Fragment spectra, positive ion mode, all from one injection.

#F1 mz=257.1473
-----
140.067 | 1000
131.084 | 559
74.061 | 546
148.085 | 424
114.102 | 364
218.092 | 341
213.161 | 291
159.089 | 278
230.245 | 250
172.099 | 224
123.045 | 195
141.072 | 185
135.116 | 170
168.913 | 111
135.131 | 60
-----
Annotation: By mass alone: 114.102 C5H12N3+, 74.061 C3H8NO+. Eluted at 180 s.

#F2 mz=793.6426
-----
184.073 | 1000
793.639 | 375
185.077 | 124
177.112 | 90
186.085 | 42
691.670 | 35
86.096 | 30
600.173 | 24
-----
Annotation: Ion C43H90N2O8P+, likely [M+NH4]+ of C43H86NO8P; structure open. Class: Glycerophospholipids. A better scan would help confirm this. Confidence 0.86. Eluted at 182 s.

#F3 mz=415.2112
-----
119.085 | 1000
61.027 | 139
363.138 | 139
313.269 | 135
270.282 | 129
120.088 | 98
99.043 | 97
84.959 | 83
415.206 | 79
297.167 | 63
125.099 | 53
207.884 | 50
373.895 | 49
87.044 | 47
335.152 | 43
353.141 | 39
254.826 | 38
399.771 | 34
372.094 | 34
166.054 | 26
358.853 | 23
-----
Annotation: Fragments: 119.085 C9H11+, 87.044 C4H7O2+. Ion formula probably C24H31O6+. Confidence 0.89. Eluted at 185 s.

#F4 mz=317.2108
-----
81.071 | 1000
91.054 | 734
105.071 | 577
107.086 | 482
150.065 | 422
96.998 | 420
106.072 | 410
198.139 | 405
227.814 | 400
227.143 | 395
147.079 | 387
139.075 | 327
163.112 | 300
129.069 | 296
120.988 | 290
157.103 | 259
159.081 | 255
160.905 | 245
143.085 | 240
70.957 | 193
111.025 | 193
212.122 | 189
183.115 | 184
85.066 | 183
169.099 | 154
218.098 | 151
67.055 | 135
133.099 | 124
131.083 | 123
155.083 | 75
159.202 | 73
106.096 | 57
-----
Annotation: Fragment formulas: 227.143 C16H19O+, 139.075 C8H11O2+, 107.086 C8H11+, 91.054 C7H7+. The ion is C20H29O3+. Eluted at 181 s.

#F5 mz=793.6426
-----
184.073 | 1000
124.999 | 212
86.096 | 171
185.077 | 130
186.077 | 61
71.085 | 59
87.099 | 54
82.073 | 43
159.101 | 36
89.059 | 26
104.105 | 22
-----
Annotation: Peaks explained: 184.073 C5H15NO4P+, 86.096 C5H12N+. Ion C43H90N2O8P+, likely [M+NH4]+ of C43H86NO8P; structure open. Class: Glycerophospholipids. Confidence 0.88. Eluted at 181 s.

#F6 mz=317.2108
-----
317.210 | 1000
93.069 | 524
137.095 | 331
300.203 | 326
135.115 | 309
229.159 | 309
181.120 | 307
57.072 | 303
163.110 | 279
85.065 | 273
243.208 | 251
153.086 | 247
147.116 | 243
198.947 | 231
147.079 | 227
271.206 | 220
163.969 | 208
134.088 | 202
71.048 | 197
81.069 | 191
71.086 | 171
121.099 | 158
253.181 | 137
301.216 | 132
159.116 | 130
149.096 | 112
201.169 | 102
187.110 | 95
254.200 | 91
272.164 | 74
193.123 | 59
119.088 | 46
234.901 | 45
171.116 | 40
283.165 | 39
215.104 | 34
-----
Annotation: Losses from the precursor: CH2O2 to 271.206. Peaks explained: 229.159 C16H21O+, 85.065 C5H9O+. The ion is C20H29O3+. Eluted at 181 s.

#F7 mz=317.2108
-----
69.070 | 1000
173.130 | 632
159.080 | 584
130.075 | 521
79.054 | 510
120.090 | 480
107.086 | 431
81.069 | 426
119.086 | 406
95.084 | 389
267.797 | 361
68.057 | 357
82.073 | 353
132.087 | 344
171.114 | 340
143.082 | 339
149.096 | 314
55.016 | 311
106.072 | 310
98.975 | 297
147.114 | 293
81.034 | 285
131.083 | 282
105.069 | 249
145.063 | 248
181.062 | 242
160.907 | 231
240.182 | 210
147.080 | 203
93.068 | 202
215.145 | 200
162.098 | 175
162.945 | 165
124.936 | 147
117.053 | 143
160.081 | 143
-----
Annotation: Main product ions: 159.080 C11H11O+, 107.086 C8H11+, 79.054 C6H7+, 69.070 C5H9+. The ion is C20H29O3+. Much of the strong signal is not assigned to this ion. Eluted at 184 s.

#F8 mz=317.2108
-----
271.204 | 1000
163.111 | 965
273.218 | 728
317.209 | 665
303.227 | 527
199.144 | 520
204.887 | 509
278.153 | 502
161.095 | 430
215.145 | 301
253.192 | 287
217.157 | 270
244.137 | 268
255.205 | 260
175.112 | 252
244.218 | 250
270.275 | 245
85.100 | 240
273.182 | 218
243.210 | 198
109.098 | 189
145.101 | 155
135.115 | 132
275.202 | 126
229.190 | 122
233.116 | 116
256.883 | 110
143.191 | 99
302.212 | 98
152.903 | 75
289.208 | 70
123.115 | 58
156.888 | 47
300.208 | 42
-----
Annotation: Losses from the precursor: CH2O2 to 271.204, C2H2O3 to 243.210. Main product ions: 271.204 C19H27O+, 163.111 C11H15O+. Ion C20H29O3+, likely [M+H]+ of C20H28O3; structure open. Eluted at 184 s.

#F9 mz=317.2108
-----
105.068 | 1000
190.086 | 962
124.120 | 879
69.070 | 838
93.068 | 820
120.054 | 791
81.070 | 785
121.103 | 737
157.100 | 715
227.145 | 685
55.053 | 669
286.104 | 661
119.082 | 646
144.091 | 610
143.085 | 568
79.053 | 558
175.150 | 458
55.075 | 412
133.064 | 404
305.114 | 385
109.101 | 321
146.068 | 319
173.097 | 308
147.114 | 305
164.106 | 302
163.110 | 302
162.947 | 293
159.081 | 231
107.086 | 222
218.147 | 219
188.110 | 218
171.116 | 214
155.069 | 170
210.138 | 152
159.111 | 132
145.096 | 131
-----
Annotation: Main product ions: 81.070 C6H9+, 69.070 C5H9+. Ion C20H29O3+, likely [M+H]+ of C20H28O3; structure open. Much of the strong signal is not assigned to this ion. Eluted at 180 s.

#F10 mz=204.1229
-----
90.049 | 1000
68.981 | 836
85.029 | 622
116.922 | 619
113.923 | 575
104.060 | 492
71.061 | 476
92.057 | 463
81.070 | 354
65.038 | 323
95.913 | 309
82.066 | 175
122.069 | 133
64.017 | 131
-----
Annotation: Fragments: 85.029 C4H5O2+, 81.070 C6H9+, 65.038 C5H5+. The ion is C9H18NO4+. Much of the strong signal is not assigned to this ion. Eluted at 183 s.

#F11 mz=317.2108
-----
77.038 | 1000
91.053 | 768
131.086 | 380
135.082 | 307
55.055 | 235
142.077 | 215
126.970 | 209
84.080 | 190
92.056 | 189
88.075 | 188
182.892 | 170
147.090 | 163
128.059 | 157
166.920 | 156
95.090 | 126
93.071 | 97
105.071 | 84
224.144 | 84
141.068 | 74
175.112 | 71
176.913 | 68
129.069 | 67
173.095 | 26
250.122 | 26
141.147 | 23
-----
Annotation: By mass alone: 131.086 C10H11+, 91.053 C7H7+, 84.080 C5H10N+, 77.038 C6H5+, 55.055 C4H7+. Often a marker: 91.053 (benzyl or tropylium), 84.080 (lysine or pipecolate immonium); isomers are possible. Eluted at 185 s.

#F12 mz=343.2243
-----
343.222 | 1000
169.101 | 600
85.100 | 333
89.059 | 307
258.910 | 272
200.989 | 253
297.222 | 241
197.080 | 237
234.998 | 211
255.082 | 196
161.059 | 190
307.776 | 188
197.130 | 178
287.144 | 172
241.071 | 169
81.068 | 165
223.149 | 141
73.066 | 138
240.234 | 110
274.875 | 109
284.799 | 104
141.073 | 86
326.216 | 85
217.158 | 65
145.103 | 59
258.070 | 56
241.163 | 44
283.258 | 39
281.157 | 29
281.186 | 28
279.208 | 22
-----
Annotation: Ion formula probably C20H32NaO3+. A better scan would help confirm this. Eluted at 183 s.

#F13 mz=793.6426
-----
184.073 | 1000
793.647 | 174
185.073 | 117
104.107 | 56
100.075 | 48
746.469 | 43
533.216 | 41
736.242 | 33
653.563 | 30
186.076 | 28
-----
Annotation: Assigned ions: 184.073 C5H15NO4P+, 104.107 C5H14NO+, 100.075 C5H10NO+. Ion C43H90N2O8P+, likely [M+NH4]+ of C43H86NO8P; structure open. Class: Glycerophospholipids. Confidence 0.90. Eluted at 184 s.

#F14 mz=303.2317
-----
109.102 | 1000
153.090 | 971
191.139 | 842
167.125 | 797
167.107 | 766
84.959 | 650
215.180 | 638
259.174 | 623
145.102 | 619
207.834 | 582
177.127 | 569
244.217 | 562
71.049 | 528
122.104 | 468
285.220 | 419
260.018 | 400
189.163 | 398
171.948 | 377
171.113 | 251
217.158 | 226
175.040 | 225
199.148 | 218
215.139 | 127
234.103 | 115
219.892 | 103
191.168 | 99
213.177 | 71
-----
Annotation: Main product ions: 153.090 C9H13O2+, 109.102 C8H13+. Ion C20H31O2+, likely [M+H]+ of C20H30O2; structure open. Class: Prenol lipids. Confidence 0.90. Eluted at 182 s.
Structure candidates for C20H30O2 [M+H]+, most likely first: Mibolerone, CC1CC2=CC(=O)CCC2C2CCC3(C)C(CCC3(C)O)C12 32%; none of these 68%

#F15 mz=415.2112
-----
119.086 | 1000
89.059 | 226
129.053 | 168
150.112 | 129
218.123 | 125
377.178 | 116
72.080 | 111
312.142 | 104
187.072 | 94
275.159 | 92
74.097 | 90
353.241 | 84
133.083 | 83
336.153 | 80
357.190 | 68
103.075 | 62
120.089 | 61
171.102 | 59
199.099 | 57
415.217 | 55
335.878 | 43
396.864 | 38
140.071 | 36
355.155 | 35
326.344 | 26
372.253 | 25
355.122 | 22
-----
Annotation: The ion is C24H31O6+. A better scan would help confirm this. Confidence 0.96. Eluted at 184 s.
Structure candidates for C24H32O7 [M+H-H2O]+, most likely first: Schizandrin, COc1cc2c(c(OC)c1OC)-c1c(cc(OC)c(OC)c1OC)CC(C)(O)C(C)C2 21%; none of these 79%

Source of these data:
Organism or sample type: Tunicata
Acquired on: 6545 Q-TOF LC/MS
Preparation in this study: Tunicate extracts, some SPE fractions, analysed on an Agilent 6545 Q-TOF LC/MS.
Run details: material: tunicate; method: Agilent 6545 Q-TOF LC/MS
Project: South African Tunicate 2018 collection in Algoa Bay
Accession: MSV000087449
